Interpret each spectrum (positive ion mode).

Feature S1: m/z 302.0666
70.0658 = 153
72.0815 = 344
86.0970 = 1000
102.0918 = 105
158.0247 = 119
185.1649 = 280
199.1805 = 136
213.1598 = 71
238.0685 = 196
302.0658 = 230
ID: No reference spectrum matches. Formula: undetermined. Fragments with one fitting formula: 86.0970 C5H12N+. RT 455 s.

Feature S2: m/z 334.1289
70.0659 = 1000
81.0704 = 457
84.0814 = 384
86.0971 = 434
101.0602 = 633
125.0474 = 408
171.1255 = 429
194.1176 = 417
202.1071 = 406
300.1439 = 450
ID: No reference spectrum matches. Formula: undetermined. Fragments with one fitting formula: 101.0602 C5H9O2+, 86.0971 C5H12N+, 84.0814 C5H10N+, 81.0704 C6H9+. RT 455 s.

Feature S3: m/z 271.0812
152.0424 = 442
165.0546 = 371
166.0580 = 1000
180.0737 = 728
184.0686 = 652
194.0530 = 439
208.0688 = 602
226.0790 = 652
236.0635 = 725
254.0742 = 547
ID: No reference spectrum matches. Formula: undetermined. RT 457 s.

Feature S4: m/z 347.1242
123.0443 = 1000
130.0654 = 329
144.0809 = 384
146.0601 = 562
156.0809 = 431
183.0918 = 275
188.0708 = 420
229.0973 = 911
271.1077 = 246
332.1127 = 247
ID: Ion formula probably C17H19N2O6+. The call may need more than this one scan. (p = 0.56). RT 457 s.
Candidates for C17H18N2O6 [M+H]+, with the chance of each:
  O=C(O)c1cc2c([nH]c3ccccc32)c(C(O)CC(O)C(O)CO)n1 (in silico), p=10%
  other, p=90%
Fragment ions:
  123.0443 = C7H7O2+
  130.0654 = C9H8N+
  144.0809 = C10H10N+
  146.0601 = C9H8NO+
  156.0809 = C11H10N+ loss of C6H9NO6
  183.0918 = C12H11N2+ loss of C5H8O6
  188.0708 = C11H10NO2+ loss of C6H9NO4
  229.0973 = C13H13N2O2+ loss of C4H6O4
  271.1077 = C15H15N2O3+ loss of C2H4O3

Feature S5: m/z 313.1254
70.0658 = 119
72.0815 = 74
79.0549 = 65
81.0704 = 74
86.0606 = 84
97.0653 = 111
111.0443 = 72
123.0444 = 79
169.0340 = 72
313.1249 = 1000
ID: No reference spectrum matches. Formula: undetermined. Fragments with one fitting formula: 123.0444 C7H7O2+, 111.0443 C6H7O2+, 97.0653 C6H9O+, 86.0606 C4H8NO+, 81.0704 C6H9+, 79.0549 C6H7+. RT 458 s.

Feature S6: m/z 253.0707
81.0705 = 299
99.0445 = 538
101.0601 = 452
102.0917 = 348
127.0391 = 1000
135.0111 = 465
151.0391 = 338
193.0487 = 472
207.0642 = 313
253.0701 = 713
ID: Possibly a dimer of the ion at 127.0391. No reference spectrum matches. Formula: undetermined. Fragments with one fitting formula: 127.0391 C6H7O3+, 102.0917 C5H12NO+, 101.0601 C5H9O2+, 99.0445 C5H7O2+, 81.0705 C6H9+. RT 461 s.

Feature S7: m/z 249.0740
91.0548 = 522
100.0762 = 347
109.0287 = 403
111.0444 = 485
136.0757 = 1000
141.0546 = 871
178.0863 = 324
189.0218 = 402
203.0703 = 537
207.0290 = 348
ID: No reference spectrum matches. Formula: undetermined. Fragments with one fitting formula: 141.0546 C7H9O3+, 111.0444 C6H7O2+, 109.0287 C6H5O2+, 100.0762 C5H10NO+, 91.0548 C7H7+. RT 463 s.

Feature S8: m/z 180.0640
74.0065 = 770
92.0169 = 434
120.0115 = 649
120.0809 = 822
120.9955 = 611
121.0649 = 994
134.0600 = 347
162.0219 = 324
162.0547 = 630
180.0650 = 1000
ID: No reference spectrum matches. Formula: undetermined. Mass differences fit H2O to 162.0547, CH2O2 to 134.0600. Fragments with one fitting formula: 134.0600 C8H8NO+, 121.0649 C8H9O+, 120.0809 C8H10N+. RT 464 s.

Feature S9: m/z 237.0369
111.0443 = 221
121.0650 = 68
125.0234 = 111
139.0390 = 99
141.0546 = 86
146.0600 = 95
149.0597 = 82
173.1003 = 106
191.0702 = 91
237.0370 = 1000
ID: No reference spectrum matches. Formula: undetermined. Fragments with one fitting formula: 141.0546 C7H9O3+, 139.0390 C7H7O3+, 125.0234 C6H5O3+, 111.0443 C6H7O2+. RT 465 s.

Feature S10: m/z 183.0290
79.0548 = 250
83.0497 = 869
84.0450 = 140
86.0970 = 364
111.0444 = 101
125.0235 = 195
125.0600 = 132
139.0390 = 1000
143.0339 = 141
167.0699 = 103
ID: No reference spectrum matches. Formula: undetermined. Mass differences fit CO2 to 139.0390. Fragments with one fitting formula: 143.0339 C6H7O4+, 139.0390 C7H7O3+, 125.0235 C6H5O3+, 111.0444 C6H7O2+, 83.0497 C5H7O+, 79.0548 C6H7+. RT 467 s.

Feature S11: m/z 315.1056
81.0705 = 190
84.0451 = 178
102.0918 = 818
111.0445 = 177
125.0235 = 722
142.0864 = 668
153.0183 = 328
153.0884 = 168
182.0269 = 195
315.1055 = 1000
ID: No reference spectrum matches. Formula: undetermined. Fragments with one fitting formula: 153.0183 C7H5O4+, 142.0864 C7H12NO2+, 125.0235 C6H5O3+, 111.0445 C6H7O2+, 102.0918 C5H12NO+, 81.0705 C6H9+. RT 467 s.

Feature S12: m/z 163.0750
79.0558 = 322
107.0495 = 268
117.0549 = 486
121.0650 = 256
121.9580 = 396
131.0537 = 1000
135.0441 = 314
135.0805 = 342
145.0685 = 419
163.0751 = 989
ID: The ion is C10H11O2+. A better scan would help confirm this. RT 468 s.

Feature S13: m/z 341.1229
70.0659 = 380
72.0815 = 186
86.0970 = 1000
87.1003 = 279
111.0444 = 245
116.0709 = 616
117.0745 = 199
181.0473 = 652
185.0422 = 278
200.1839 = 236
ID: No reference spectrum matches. Formula: undetermined. Fragments with one fitting formula: 116.0709 C5H10NO2+, 111.0444 C6H7O2+, 86.0970 C5H12N+. RT 469 s.

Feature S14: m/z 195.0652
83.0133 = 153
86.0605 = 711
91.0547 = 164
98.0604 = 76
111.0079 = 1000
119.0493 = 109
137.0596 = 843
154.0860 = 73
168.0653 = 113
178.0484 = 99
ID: Ion C10H11O4+, likely [M+H]+ of C10H10O4; structure open. (p = 0.79). RT 471 s.
Fragment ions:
  83.0133 = C4H3O2+ loss of C6H8O2
  91.0547 = C7H7+ loss of C3H4O4
  111.0079 = C5H3O3+ loss of C5H8O
  119.0493 = C8H7O+ loss of C2H4O3
  137.0596 = C8H9O2+ loss of C2H2O2

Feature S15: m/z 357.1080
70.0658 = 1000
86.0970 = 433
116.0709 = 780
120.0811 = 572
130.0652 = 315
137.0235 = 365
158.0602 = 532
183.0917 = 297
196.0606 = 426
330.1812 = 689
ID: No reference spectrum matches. Formula: undetermined. Fragments with one fitting formula: 130.0652 C9H8N+, 120.0811 C8H10N+, 116.0709 C5H10NO2+, 86.0970 C5H12N+. RT 472 s.

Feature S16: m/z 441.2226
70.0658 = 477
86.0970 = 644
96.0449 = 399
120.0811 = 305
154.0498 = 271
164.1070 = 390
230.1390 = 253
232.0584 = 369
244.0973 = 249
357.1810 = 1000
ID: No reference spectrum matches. Formula: undetermined. Fragments with one fitting formula: 164.1070 C10H14NO+, 154.0498 C7H8NO3+, 120.0811 C8H10N+, 96.0449 C5H6NO+, 86.0970 C5H12N+. RT 476 s.

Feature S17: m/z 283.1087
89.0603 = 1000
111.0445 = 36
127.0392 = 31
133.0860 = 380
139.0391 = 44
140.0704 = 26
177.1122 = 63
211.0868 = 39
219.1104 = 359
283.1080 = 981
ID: Ion C16H15N2O3+, likely [M+H]+ of C16H14N2O3; structure open. A better scan would help confirm this. (p = 0.70). RT 477 s.
Fragment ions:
  139.0391 = C7H7O3+ loss of C9H8N2
  283.1080 = C16H15N2O3+ (precursor)

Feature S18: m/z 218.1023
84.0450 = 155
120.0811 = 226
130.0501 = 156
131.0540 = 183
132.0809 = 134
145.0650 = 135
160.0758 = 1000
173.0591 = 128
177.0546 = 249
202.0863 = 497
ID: Ion formula probably C9H16NO5+. This ion alone may not settle the call. Much of the strong signal is not assigned to this ion. RT 477 s.

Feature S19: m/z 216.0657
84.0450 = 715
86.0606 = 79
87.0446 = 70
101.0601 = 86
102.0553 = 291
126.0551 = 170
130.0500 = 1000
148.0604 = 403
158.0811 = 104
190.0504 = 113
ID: Ion formula probably C12H10NO3+. This ion alone may not settle the call. RT 478 s.

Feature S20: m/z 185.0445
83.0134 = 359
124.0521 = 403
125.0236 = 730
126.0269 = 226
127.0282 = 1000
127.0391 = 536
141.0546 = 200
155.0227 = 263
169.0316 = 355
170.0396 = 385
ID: Ion C8H9O5+, likely [M+H]+ of C8H8O5; structure open. (p = 0.80). RT 485 s.
Fragment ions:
  83.0134 = C4H3O2+ loss of C4H6O3
  124.0521 = C7H8O2+•
  125.0236 = C6H5O3+ loss of C2H4O2
  127.0391 = C6H7O3+ loss of C2H2O2
  141.0546 = C7H9O3+ loss of CO2

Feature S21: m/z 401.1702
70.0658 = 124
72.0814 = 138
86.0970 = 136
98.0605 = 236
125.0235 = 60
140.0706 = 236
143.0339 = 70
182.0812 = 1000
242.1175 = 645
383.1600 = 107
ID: Ion C21H25N2O6+, likely [M+H]+ of C21H24N2O6; structure open. (p = 0.85). RT 489 s.
Fragment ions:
  70.0658 = C4H8N+
  72.0814 = C4H10N+
  86.0970 = C5H12N+
  98.0605 = C5H8NO+
  125.0235 = C6H5O3+
  140.0706 = C7H10NO2+
  143.0339 = C6H7O4+
  182.0812 = C9H12NO3+
  242.1175 = C15H16NO2+ loss of C6H9NO4
  383.1600 = C21H23N2O5+ loss of H2O

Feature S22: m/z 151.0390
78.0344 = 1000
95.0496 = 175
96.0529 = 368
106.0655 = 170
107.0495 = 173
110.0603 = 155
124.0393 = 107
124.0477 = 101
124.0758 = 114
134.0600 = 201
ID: The ion is C8H7O3+. A better scan would help confirm this. Much of the strong signal is not assigned to this ion. RT 494 s.

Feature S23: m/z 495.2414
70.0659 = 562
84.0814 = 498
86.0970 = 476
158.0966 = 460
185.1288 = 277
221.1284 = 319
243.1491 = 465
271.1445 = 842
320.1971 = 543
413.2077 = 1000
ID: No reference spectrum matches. Formula: undetermined. Fragments with one fitting formula: 158.0966 C11H12N+, 86.0970 C5H12N+, 84.0814 C5H10N+. RT 498 s.

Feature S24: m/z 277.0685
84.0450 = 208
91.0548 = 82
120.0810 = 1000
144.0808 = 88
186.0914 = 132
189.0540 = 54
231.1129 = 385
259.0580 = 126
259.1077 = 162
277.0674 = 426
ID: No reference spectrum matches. Formula: undetermined. Mass differences fit H2O to 259.0580. Fragments with one fitting formula: 91.0548 C7H7+, 84.0450 C4H6NO+. RT 501 s.

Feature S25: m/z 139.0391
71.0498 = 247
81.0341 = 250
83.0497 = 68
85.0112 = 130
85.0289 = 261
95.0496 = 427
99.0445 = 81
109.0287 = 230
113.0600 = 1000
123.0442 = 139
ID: The ion is C7H7O3+. (p = 1.00). RT 504 s.
Fragment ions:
  81.0341 = C5H5O+ loss of C2H2O2
  83.0497 = C5H7O+ loss of C2O2
  85.0289 = C4H5O2+ loss of C3H2O
  95.0496 = C6H7O+ loss of CO2
  109.0287 = C6H5O2+ loss of CH2O

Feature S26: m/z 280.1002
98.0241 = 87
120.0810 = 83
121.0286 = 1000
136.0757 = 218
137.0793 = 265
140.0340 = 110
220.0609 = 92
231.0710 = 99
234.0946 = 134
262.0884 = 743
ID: Ion C14H18NO3S+, likely [M+H]+ of C14H17NO3S; structure open. (p = 0.76). RT 505 s.
Fragment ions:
  98.0241 = C4H4NO2+ loss of C10H14OS
  120.0810 = C8H10N+ loss of C6H8O3S
  121.0286 = C7H5O2+ loss of C7H13NOS
  136.0757 = C8H10NO+ loss of C6H8O2S
  140.0340 = C6H6NO3+ loss of C8H12S
  234.0946 = C13H16NOS+ loss of CH2O2

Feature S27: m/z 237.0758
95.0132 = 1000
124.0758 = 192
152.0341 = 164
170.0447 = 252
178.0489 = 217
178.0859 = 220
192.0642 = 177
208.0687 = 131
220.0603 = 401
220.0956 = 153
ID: Ion formula probably C12H13O5+. Much of the strong signal is not assigned to this ion. RT 506 s.

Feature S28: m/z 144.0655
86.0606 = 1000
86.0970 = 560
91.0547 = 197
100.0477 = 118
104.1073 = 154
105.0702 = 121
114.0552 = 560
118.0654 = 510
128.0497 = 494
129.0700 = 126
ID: Ion C6H10NO3+, likely [M+H]+ of C6H9NO3; structure open. Much of the strong signal is not assigned to this ion. RT 506 s.

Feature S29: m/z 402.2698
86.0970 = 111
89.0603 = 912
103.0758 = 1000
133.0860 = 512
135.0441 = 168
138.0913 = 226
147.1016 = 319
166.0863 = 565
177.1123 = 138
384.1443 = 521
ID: Ion formula probably C17H40NO9+. (p = 0.75). RT 507 s.
Fragment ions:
  89.0603 = C4H9O2+
  103.0758 = C5H11O2+
  133.0860 = C6H13O3+
  135.0441 = C8H7O2+
  147.1016 = C7H15O3+
  166.0863 = C9H12NO2+
  177.1123 = C8H17O4+

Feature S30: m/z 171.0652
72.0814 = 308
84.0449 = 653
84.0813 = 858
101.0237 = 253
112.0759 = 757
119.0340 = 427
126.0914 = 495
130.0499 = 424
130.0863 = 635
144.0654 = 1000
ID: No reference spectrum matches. Formula: undetermined. Fragments with one fitting formula: 130.0499 C5H8NO3+, 119.0340 C4H7O4+, 101.0237 C4H5O3+. RT 509 s.

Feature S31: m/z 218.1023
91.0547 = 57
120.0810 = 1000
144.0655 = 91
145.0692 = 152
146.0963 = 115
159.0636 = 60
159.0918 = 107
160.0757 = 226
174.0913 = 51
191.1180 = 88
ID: Ion formula probably C9H16NO5+. (p = 0.60). RT 510 s.
Fragment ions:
  91.0547 = C7H7+ loss of C2H9NO5
  120.0810 = C8H10N+ loss of CH6O5
  144.0655 = C6H10NO3+ loss of C3H6O2

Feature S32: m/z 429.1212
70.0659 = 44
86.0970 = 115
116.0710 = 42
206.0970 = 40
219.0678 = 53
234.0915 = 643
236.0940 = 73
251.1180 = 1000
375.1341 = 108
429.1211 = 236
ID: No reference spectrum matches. Formula candidates: C22H22ClN2O5+ (90% of fragment height). If right, neutral C22H21ClN2O5, [M+H]+. Under C22H22ClN2O5+: fragment formulas: 375.1341 C22H19N2O4+, 251.1180 C16H15N2O+, 234.0915 C16H12NO+, 116.0710 C5H10NO2+, 86.0970 C5H12N+, 70.0659 C4H8N+. RT 517 s.

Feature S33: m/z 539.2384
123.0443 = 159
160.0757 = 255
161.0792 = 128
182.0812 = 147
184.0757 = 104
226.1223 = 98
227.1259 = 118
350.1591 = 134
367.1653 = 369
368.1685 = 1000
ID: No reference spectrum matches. Formula: undetermined. Fragments with one fitting formula: 160.0757 C10H10NO+, 123.0443 C7H7O2+. RT 518 s.

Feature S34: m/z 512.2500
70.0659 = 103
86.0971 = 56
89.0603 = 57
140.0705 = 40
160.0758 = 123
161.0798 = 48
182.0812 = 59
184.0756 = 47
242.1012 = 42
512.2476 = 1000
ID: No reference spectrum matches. Formula: undetermined. Fragments with one fitting formula: 140.0705 C7H10NO2+, 89.0603 C4H9O2+, 86.0971 C5H12N+. RT 524 s.

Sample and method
Source given for the study: Streptomyces
Acquired on: Q Exactive
Extract: methanol
Genotype: wild type
Data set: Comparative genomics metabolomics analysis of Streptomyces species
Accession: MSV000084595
